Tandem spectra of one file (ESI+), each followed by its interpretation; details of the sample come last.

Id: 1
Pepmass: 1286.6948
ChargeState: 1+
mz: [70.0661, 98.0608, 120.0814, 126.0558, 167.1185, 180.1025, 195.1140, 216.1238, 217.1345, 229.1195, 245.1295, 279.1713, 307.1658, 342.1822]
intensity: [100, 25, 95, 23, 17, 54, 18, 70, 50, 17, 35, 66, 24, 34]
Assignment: By mass alone: 167.1185 C9H15N2O+, 126.0558 C6H8NO2+, 120.0814 C8H10N+, 98.0608 C5H8NO+, 70.0661 C4H8N+. Often a marker: 120.0814 (phenylalanine immonium), 70.0661 (proline immonium); isomers are possible. RT = 6.2 min

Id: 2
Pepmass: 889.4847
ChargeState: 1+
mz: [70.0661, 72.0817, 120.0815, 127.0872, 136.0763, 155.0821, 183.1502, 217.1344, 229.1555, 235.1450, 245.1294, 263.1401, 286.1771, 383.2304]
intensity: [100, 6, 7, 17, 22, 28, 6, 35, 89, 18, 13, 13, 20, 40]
ann: ["C4H8N+", "C4H10N+", "C8H10N+", "C6H11N2O+", "C8H10NO+", "C7H11N2O2+", "C10H19N2O+", "C13H17N2O+", "C11H21N2O3+", "C13H19N2O2+", "C14H17N2O2+", "C14H19N2O3+", "C13H24N3O4+", null]
Assignment: [M+H]+ of C46H64N8O10; a weak lead is CCC(C)C(NC(=O)C1CCCN1C(=O)CNC(=O)C1CCCN1C(=O)C(Cc1ccccc1)NC(=O)C1CCCN1C(=O)C(Cc1ccc(O)cc1)NC(=O)C(N)C(C)C)C(=O)O or something close to it. Likely class: Carboxylic acids and derivatives. (p = 0.52). RT = 6.4 min.
Chance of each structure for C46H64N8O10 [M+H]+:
  CCC(C)C(NC(=O)C1CCCN1C(=O)CNC(=O)C1CCCN1C(=O)C(Cc1ccccc1)NC(=O)C1CCCN1C(=O)C(Cc1ccc(O)cc1)NC(=O)C(N)C(C)C)C(=O)O, p=23%
  CCC(C)C(NC(=O)C1CCCN1C(=O)CNC(=O)C1CCCN1C(=O)C(Cc1ccccc1)NC(=O)C1CCCN1C(=O)C(NC(=O)C(N)Cc1ccc(O)cc1)C(C)C)C(=O)O (in silico), p=3%
  other, p=74%

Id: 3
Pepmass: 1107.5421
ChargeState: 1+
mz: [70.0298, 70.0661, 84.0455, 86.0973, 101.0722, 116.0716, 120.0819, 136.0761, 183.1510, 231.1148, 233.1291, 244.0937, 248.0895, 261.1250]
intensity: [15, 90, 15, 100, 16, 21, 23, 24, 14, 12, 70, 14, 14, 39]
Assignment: By mass alone: 136.0761 C8H10NO+, 120.0819 C8H10N+, 116.0716 C5H10NO2+, 86.0973 C5H12N+, 70.0661 C4H8N+. Often a marker: 136.0761 (tyrosine immonium), 120.0819 (phenylalanine immonium), 86.0973 (leucine or isoleucine immonium); isomers are possible. RT = 6.2 min

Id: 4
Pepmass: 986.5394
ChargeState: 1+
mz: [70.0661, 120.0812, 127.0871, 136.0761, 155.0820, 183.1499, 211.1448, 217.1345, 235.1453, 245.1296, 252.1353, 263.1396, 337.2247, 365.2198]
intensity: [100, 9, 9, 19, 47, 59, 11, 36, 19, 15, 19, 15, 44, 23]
ann: ["C4H8N+", "C8H10N+", "C6H11N2O+", "C8H10NO+", "C7H11N2O2+", "C10H19N2O+", "C11H19N2O2+", "C13H17N2O+", "C13H19N2O2+", "C14H17N2O2+", "C12H18N3O3+", "C14H19N2O3+", null, null]
Assignment: [M+H]+ of C51H71N9O11; a weak lead is CCC(C)C(NC(=O)C1CCCN1C(=O)CNC(=O)C1CCCN1C(=O)C(Cc1ccccc1)NC(=O)C1CCCN1C(=O)C(Cc1ccc(O)cc1)NC(=O)C(N)C(C)C)C(=O)N1CCCC1C(=O)O or something close to it. (p = 0.52). RT = 6.5 min.
Chance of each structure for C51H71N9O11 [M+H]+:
  CCC(C)C(NC(=O)C1CCCN1C(=O)CNC(=O)C1CCCN1C(=O)C(Cc1ccccc1)NC(=O)C1CCCN1C(=O)C(Cc1ccc(O)cc1)NC(=O)C(N)C(C)C)C(=O)N1CCCC1C(=O)O, p=35%
  other, p=65%

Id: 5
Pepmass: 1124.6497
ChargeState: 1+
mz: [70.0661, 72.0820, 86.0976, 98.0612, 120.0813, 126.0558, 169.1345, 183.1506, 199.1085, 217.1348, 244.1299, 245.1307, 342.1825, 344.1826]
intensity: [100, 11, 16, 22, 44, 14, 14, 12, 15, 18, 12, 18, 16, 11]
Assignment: By mass alone: 169.1345 C9H17N2O+, 126.0558 C6H8NO2+, 120.0813 C8H10N+. Often a marker: 120.0813 (phenylalanine immonium); isomers are possible. RT = 6.5 min

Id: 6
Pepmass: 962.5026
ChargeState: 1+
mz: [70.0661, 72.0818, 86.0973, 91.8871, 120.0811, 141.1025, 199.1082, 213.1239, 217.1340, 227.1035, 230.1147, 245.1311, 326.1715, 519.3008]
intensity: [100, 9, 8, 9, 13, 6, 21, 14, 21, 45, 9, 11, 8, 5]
ann: ["C4H8N+", "C4H10N+", "C5H12N+", null, "C8H10N+", "C7H13N2O+", "C9H15N2O3+", "C10H17N2O3+", "C13H17N2O+", "C10H15N2O4+", "C9H16N3O4+", null, null, null]
Assignment: C48H68N9O12+; most likely C48H67N9O12 as [M+H]+. No structure assigned. (p = 0.89). RT = 6.4 min.
Chance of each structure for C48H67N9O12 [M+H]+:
  CC(NC(=O)C(N)C(C)C)C(=O)N1CCCC1C(=O)NC(Cc1ccccc1)C(=O)N1CCCC1C(=O)NC(CCC(=O)O)C(=O)NC(C(=O)NC(Cc1ccccc1)C(=O)NCC(=O)O)C(C)C (in silico), p=10%
  other, p=90%

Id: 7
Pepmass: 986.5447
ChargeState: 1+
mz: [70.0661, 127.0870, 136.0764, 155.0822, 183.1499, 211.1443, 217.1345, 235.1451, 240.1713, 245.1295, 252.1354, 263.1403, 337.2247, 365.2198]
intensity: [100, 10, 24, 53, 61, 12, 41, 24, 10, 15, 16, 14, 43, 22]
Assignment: By mass alone: 155.0822 C7H11N2O2+, 136.0764 C8H10NO+, 127.0870 C6H11N2O+. Often a marker: 136.0764 (tyrosine immonium); isomers are possible. RT = 6.4 min

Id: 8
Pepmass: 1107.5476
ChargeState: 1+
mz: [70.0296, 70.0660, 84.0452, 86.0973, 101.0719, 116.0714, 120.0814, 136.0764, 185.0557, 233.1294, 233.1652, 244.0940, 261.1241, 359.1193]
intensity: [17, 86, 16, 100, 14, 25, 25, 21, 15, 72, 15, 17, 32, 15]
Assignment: By mass alone: 136.0764 C8H10NO+, 120.0814 C8H10N+, 116.0714 C5H10NO2+, 101.0719 C4H9N2O+, 86.0973 C5H12N+, 84.0452 C4H6NO+, 70.0660 C4H8N+, 70.0296 C3H4NO+. Often a marker: 136.0764 (tyrosine immonium), 120.0814 (phenylalanine immonium), 84.0452 (glutamate or glutamine fragment); isomers are possible. RT = 6.2 min

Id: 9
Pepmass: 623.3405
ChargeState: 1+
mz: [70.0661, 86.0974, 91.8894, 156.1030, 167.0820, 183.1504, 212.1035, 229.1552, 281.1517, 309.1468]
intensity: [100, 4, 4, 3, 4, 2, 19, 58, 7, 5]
ann: ["C4H8N+", null, null, null, "C8H11N2O2+", null, "C9H14N3O3+", "C11H21N2O3+", null, null]
Assignment: Best ion formula, uncertain: C29H47N6O9+. (p = 0.81). RT = 6.9 min

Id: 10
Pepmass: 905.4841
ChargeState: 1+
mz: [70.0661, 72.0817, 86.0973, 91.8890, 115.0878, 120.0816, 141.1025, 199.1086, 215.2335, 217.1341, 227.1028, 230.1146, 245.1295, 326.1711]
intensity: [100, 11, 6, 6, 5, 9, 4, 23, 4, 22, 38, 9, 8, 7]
ann: ["C4H8N+", "C4H10N+", "C5H12N+", null, "C5H11N2O+", "C8H10N+", null, "C9H15N2O3+", null, "C13H17N2O+", "C10H15N2O4+", "C9H16N3O4+", "C14H17N2O2+", null]
Assignment: [M+H]+ of C46H64N8O11; a weak lead is CC(NC(=O)C(N)C(C)C)C(=O)N1CCCC1C(=O)NC(Cc1ccccc1)C(=O)N1CCCC1C(=O)NC(CCC(=O)O)C(=O)NC(C(=O)NC(Cc1ccccc1)C(=O)O)C(C)C or something close to it. Likely class: Carboxylic acids and derivatives. (p = 0.53). RT = 6.5 min.
Chance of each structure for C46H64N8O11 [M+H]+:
  CC(NC(=O)C(N)C(C)C)C(=O)N1CCCC1C(=O)NC(Cc1ccccc1)C(=O)N1CCCC1C(=O)NC(CCC(=O)O)C(=O)NC(C(=O)NC(Cc1ccccc1)C(=O)O)C(C)C, p=33%
  CC(NC(=O)C(NC(=O)C(N)Cc1ccccc1)C(C)C)C(=O)N1CCCC1C(=O)NC(Cc1ccccc1)C(=O)N1CCCC1C(=O)NC(CCC(=O)O)C(=O)NC(C(=O)O)C(C)C, p=4%
  other, p=63%

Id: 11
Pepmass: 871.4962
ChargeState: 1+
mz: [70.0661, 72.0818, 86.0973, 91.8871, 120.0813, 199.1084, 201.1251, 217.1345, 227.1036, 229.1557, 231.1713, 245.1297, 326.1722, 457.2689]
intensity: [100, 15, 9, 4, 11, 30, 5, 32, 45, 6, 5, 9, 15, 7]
ann: ["C4H8N+", "C4H10N+", "C5H12N+", null, "C8H10N+", "C9H15N2O3+", "C9H17N2O3+", "C13H17N2O+", "C10H15N2O4+", "C11H21N2O3+", "C11H23N2O3+", "C14H17N2O2+", "C15H24N3O5+", null]
Assignment: Best ion formula, uncertain: C43H67N8O11+. (p = 0.73). RT = 6.2 min

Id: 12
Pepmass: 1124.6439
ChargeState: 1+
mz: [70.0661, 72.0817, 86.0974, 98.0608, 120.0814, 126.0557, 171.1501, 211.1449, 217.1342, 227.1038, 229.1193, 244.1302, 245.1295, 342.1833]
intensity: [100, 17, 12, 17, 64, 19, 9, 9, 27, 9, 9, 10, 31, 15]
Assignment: By mass alone: 171.1501 C9H19N2O+, 126.0557 C6H8NO2+, 120.0814 C8H10N+, 98.0608 C5H8NO+, 86.0974 C5H12N+, 72.0817 C4H10N+, 70.0661 C4H8N+. Often a marker: 120.0814 (phenylalanine immonium), 70.0661 (proline immonium); isomers are possible. RT = 6.4 min

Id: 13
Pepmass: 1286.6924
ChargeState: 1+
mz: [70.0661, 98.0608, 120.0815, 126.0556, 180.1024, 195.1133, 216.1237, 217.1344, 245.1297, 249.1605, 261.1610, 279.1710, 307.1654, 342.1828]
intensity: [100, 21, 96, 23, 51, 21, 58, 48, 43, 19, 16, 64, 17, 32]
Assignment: By mass alone: 126.0556 C6H8NO2+, 120.0815 C8H10N+, 98.0608 C5H8NO+. Often a marker: 120.0815 (phenylalanine immonium); isomers are possible. RT = 6.3 min

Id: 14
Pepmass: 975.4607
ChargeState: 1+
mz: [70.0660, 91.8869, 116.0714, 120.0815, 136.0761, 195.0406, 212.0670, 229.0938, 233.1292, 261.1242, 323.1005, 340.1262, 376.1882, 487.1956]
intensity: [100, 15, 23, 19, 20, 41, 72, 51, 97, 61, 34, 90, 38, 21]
ann: ["C4H8N+", null, "C5H10NO2+", "C8H10N+", "C8H10NO+", "C8H7N2O4+", "C8H10N3O4+", null, "C13H17N2O2+", "C14H17N2O3+", null, null, null, null]
Assignment: C47H63N10O13+; most likely C47H62N10O13 as [M+H]+. No structure assigned. Likely class: Polypeptides. (p = 0.86). RT = 6.6 min

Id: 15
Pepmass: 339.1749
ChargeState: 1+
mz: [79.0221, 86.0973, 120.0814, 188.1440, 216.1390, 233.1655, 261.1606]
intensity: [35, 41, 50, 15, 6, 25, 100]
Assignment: Candidate ion formulas, none certain: C17H27N2O3S+ (100% of fragment height). The first would be C17H26N2O3S as [M+H]+. If C17H27N2O3S+: assigned ions: 261.1606 C15H21N2O2+, 233.1655 C14H21N2O+, 216.1390 C14H18NO+, 188.1440 C13H18N+, 120.0814 C8H10N+, 86.0973 C5H12N+, 79.0221 C2H7OS+. RT = 6.6 min

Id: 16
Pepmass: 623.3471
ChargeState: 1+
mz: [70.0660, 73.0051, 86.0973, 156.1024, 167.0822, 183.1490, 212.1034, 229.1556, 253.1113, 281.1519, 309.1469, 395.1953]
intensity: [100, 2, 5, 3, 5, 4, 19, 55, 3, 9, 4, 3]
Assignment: By mass alone: 86.0973 C5H12N+, 70.0660 C4H8N+. Often a marker: 70.0660 (proline immonium); isomers are possible. Candidate ion formulas, none certain: C37H48N2NaO5+ (84% of fragment height). RT = 6.9 min

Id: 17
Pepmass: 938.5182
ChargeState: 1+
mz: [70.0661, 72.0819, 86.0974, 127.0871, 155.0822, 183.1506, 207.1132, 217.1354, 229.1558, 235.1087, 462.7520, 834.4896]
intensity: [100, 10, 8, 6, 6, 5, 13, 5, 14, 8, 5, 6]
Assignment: By mass alone: 155.0822 C7H11N2O2+, 127.0871 C6H11N2O+, 86.0974 C5H12N+. RT = 6.5 min

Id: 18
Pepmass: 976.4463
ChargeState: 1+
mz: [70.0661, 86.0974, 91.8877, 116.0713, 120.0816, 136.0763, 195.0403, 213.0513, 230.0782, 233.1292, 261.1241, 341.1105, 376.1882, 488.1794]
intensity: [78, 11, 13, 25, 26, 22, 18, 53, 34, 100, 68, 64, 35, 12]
ann: ["C4H8N+", "C5H12N+", null, "C5H10NO2+", "C8H10N+", "C8H10NO+", "C8H7N2O4+", "C8H9N2O5+", "C8H12N3O5+", "C13H17N2O2+", "C14H17N2O3+", null, null, null]
Assignment: Best ion formula, uncertain: C47H62N9O14+. Likely class: Polypeptides. (p = 0.72). RT = 6.7 min

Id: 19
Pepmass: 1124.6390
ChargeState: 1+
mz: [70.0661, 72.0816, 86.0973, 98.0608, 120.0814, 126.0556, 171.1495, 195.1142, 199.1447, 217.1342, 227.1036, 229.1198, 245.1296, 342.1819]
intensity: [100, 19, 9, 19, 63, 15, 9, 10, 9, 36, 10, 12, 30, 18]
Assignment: By mass alone: 126.0556 C6H8NO2+, 120.0814 C8H10N+, 98.0608 C5H8NO+, 86.0973 C5H12N+, 72.0816 C4H10N+. Often a marker: 120.0814 (phenylalanine immonium); isomers are possible. RT = 6.4 min

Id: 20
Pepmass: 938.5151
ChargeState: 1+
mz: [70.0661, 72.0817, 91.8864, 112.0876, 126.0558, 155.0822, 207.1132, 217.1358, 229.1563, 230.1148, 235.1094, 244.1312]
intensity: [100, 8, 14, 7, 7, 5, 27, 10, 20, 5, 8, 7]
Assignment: By mass alone: 155.0822 C7H11N2O2+, 126.0558 C6H8NO2+, 112.0876 C5H10N3+, 72.0817 C4H10N+, 70.0661 C4H8N+. Often a marker: 70.0661 (proline immonium); isomers are possible. RT = 6.5 min

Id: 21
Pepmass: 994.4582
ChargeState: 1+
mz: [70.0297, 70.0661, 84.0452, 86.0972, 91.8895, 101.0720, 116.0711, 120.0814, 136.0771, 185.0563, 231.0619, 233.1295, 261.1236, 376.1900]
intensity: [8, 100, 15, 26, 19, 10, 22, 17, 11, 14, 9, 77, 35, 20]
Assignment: By mass alone: 120.0814 C8H10N+, 116.0711 C5H10NO2+, 101.0720 C4H9N2O+, 86.0972 C5H12N+, 84.0452 C4H6NO+. Often a marker: 120.0814 (phenylalanine immonium), 86.0972 (leucine or isoleucine immonium); isomers are possible. RT = 6.4 min

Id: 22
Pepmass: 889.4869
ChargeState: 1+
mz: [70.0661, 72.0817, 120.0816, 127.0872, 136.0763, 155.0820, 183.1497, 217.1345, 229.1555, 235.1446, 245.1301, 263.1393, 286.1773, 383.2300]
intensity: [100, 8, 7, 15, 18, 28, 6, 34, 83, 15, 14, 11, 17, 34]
ann: ["C4H8N+", "C4H10N+", "C8H10N+", "C6H11N2O+", "C8H10NO+", "C7H11N2O2+", "C10H19N2O+", "C13H17N2O+", "C11H21N2O3+", "C13H19N2O2+", "C14H17N2O2+", "C14H19N2O3+", "C13H24N3O4+", null]
Assignment: [M+H]+ of C46H64N8O10; a weak lead is CCC(C)C(NC(=O)C1CCCN1C(=O)CNC(=O)C1CCCN1C(=O)C(Cc1ccccc1)NC(=O)C1CCCN1C(=O)C(Cc1ccc(O)cc1)NC(=O)C(N)C(C)C)C(=O)O or something close to it. Likely class: Carboxylic acids and derivatives. (p = 0.52). RT = 6.5 min.
Chance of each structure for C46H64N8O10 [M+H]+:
  CCC(C)C(NC(=O)C1CCCN1C(=O)CNC(=O)C1CCCN1C(=O)C(Cc1ccccc1)NC(=O)C1CCCN1C(=O)C(Cc1ccc(O)cc1)NC(=O)C(N)C(C)C)C(=O)O, p=23%
  CCC(C)C(NC(=O)C1CCCN1C(=O)CNC(=O)C1CCCN1C(=O)C(Cc1ccccc1)NC(=O)C1CCCN1C(=O)C(NC(=O)C(N)Cc1ccc(O)cc1)C(C)C)C(=O)O (in silico), p=3%
  other, p=74%

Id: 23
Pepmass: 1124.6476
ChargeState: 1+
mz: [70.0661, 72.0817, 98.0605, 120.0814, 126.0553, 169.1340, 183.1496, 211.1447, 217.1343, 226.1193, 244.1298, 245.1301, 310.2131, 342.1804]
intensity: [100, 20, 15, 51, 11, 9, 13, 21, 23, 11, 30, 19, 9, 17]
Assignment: By mass alone: 169.1340 C9H17N2O+, 126.0553 C6H8NO2+, 120.0814 C8H10N+, 98.0605 C5H8NO+, 72.0817 C4H10N+, 70.0661 C4H8N+. Often a marker: 120.0814 (phenylalanine immonium), 70.0661 (proline immonium); isomers are possible. RT = 6.4 min

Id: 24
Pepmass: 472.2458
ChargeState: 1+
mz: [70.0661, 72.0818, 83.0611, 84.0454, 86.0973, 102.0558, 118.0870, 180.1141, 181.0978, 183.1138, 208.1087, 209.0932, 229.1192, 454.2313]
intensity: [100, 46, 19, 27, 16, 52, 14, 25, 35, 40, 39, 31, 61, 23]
ann: ["C4H8N+", "C4H10N+", "C4H7N2+", "C4H6NO+", "C5H12N+", "C4H8NO2+", "C5H12NO2+", "C9H14N3O+", "C9H13N2O2+", "C9H15N2O2+", "C10H14N3O2+", "C10H13N2O3+", "C10H17N2O4+", null]
Assignment: Best ion formula, uncertain: C25H34N3O6+. The call may need more than this one scan. (p = 0.68). RT = 6.3 min.
Chance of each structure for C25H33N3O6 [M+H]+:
  O=C(C=Cc1ccc(O)c(O)c1)NCCCCNCCCNC(=O)CCc1ccc(O)c(O)c1, p=12%
  NCCCCN(CCCNC(=O)CCc1ccc(O)c(O)c1)C(=O)C=Cc1ccc(O)c(O)c1 (in silico), p=3%
  other, p=85%

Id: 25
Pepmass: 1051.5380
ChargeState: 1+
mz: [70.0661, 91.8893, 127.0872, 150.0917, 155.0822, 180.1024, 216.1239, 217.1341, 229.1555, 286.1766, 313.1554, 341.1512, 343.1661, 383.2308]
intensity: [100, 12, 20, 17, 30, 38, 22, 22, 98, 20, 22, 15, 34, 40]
ann: ["C4H8N+", null, "C6H11N2O+", "C9H12NO+", "C7H11N2O2+", "C10H14NO2+", "C10H18NO4+", "C13H17N2O+", "C11H21N2O3+", "C13H24N3O4+", "C18H21N2O3+", null, "C19H23N2O4+", null]
Assignment: C52H75N8O15+; most likely C52H74N8O15 as [M+H]+. No structure assigned. Likely class: Carboxylic acids and derivatives. (p = 0.81). RT = 6.2 min

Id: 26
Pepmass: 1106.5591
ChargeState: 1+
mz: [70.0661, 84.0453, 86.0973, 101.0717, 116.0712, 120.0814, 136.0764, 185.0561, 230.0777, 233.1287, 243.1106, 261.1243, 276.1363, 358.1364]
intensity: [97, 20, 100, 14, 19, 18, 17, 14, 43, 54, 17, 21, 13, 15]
ann: ["C4H8N+", "C4H6NO+", "C5H12N+", "C4H9N2O+", "C5H10NO2+", "C8H10N+", "C8H10NO+", "C7H9N2O4+", "C8H12N3O5+", "C13H17N2O2+", null, "C14H17N2O3+", "C14H18N3O3+", null]
Assignment: C53H76N11O15+; most likely C53H75N11O15 as [M+H]+. No structure assigned. (p = 0.70). RT = 6.1 min

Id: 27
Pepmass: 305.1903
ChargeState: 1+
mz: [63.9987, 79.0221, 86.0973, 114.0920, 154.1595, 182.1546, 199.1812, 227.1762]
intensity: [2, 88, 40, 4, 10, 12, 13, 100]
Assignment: Candidate ion formulas, none certain: C14H29N2O3S+ (94% of fragment height). The first would be C14H28N2O3S as [M+H]+. If C14H29N2O3S+: fragment formulas: 227.1762 C12H23N2O2+, 199.1812 C11H23N2O+, 182.1546 C11H20NO+, 154.1595 C10H20N+, 86.0973 C5H12N+, 79.0221 C2H7OS+. RT = 6.2 min

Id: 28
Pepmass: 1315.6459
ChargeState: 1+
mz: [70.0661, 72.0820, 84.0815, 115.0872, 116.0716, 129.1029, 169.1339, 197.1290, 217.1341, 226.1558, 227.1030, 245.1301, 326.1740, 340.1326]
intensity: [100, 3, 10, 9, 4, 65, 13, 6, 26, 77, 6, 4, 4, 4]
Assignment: By mass alone: 129.1029 C6H13N2O+, 115.0872 C5H11N2O+, 84.0815 C5H10N+. RT = 6.2 min

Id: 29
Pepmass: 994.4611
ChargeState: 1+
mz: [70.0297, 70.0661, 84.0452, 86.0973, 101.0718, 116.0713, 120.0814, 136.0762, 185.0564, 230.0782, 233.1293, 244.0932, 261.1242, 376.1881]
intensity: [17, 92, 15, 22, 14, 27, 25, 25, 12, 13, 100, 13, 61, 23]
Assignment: By mass alone: 136.0762 C8H10NO+, 120.0814 C8H10N+, 116.0713 C5H10NO2+, 101.0718 C4H9N2O+, 86.0973 C5H12N+, 84.0452 C4H6NO+, 70.0661 C4H8N+, 70.0297 C3H4NO+. Often a marker: 136.0762 (tyrosine immonium), 120.0814 (phenylalanine immonium), 84.0452 (glutamate or glutamine fragment); isomers are possible. RT = 6.2 min

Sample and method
Mass spectrometer: Q Exactive
Study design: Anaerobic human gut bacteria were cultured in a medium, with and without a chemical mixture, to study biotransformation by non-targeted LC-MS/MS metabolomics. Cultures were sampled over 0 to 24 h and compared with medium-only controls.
Treatment: chemical mixture added
Run type: medium control
Extract: methanol-water 1:1
Time: 6 h
Method: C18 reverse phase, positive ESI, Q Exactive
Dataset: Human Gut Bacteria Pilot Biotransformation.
